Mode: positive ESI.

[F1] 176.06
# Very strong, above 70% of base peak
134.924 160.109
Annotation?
Reads as inorganic or metal-containing ion. This scan alone may not settle the call. It comes off at 16.3 min.

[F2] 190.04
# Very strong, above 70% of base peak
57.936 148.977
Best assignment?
Reads as inorganic or metal-containing ion. This scan alone may not settle the call. It comes off at 16.0 min.

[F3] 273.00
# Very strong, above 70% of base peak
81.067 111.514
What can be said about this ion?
Reads as inorganic or metal-containing ion. This scan alone may not settle the call. It comes off at 15.9 min.

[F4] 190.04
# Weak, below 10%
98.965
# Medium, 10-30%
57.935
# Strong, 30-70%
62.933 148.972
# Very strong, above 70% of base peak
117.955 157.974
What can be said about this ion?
Reads as inorganic or metal-containing ion. It comes off at 16.1 min.

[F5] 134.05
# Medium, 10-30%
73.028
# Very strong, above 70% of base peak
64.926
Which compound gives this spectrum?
Reads as inorganic or metal-containing ion. This scan alone may not settle the call. It comes off at 15.9 min.

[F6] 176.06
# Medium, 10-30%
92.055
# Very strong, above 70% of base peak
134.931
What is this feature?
Reads as inorganic or metal-containing ion. This scan alone may not settle the call. It comes off at 16.1 min.

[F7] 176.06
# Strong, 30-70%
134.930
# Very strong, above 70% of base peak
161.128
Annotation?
Reads as inorganic or metal-containing ion. This scan alone may not settle the call. It comes off at 16.2 min.

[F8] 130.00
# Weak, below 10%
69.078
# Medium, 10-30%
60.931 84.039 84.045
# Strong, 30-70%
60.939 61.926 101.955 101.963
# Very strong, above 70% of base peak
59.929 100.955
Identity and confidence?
Reads as inorganic or metal-containing ion. It comes off at 16.3 min.

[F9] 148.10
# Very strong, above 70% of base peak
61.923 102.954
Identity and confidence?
Reads as inorganic or metal-containing ion. This scan alone may not settle the call. It comes off at 15.9 min.

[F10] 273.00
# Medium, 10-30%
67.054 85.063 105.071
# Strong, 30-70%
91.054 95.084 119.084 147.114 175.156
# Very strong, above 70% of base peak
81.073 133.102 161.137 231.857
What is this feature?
Reads as inorganic or metal-containing ion. This scan alone may not settle the call. It comes off at 16.4 min.

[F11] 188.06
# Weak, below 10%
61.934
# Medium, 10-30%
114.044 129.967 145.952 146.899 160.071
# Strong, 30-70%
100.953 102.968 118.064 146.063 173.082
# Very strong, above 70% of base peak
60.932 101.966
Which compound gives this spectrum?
Reads as inorganic or metal-containing ion. This scan alone may not settle the call. It comes off at 16.2 min.

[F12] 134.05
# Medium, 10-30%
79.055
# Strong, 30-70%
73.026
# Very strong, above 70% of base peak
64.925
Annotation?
Reads as inorganic or metal-containing ion. This scan alone may not settle the call. It comes off at 15.9 min.

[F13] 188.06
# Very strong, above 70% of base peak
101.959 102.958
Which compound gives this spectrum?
Reads as inorganic or metal-containing ion. This scan alone may not settle the call. It comes off at 16.4 min.

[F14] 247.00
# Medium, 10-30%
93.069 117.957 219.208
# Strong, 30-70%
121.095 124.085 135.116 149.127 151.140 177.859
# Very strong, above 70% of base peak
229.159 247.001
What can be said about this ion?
Reads as inorganic or metal-containing ion. This scan alone may not settle the call. It comes off at 16.1 min.

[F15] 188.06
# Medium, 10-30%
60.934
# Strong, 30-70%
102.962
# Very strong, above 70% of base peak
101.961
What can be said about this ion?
Reads as inorganic or metal-containing ion. This scan alone may not settle the call. It comes off at 15.9 min.

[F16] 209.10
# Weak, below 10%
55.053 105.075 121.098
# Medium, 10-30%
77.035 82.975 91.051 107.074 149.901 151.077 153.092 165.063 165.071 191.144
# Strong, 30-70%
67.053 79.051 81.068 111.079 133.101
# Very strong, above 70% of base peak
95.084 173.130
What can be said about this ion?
Reads as inorganic or metal-containing ion. This scan alone may not settle the call. It comes off at 16.4 min.

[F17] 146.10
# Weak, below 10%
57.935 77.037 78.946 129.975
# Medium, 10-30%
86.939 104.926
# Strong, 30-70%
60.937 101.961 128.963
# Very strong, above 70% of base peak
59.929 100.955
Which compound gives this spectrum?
Reads as inorganic or metal-containing ion. It comes off at 16.3 min.

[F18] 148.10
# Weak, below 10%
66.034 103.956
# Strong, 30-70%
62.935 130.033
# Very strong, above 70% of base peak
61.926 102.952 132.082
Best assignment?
Reads as inorganic or metal-containing ion. This scan alone may not settle the call. It comes off at 16.2 min.

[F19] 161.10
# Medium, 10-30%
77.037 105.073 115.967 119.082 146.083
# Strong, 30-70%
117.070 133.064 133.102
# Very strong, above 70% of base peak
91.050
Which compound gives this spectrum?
Unknown. It comes off at 16.2 min.

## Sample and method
Organism: Mus musculus
Mass spectrometer: ABI Sciex 5600 TripleTOF
This injection: genotype: wild type; treatment: none (chow diet); material: serum; chromatography: Reversed phase; ACQUITY UPLC BEH C18 (100 x 2.1mm,1.7um)
Data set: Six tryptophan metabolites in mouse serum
